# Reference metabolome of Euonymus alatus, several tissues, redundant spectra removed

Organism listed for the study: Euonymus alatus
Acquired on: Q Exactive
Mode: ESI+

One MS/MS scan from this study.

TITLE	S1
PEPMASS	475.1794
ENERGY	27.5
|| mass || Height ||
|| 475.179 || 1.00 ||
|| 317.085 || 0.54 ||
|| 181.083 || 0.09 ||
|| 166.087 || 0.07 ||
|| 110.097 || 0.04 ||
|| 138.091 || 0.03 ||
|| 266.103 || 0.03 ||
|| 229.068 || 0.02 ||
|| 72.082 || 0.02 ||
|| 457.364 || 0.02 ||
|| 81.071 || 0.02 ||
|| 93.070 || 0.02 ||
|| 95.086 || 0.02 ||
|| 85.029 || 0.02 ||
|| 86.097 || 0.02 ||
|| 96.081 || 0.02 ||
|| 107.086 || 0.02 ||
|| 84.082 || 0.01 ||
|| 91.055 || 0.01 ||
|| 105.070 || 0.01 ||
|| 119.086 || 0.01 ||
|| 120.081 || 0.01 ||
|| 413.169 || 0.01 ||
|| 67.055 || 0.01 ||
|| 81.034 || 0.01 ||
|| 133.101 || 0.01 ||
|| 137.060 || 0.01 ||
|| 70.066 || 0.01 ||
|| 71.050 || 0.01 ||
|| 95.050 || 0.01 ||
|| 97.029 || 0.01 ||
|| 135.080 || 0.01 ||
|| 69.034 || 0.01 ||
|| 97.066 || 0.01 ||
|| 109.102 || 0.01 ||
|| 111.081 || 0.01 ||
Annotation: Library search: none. No formula scored well. Low-mass fragments fit 138.091 C8H12NO+, 110.097 C7H12N+.
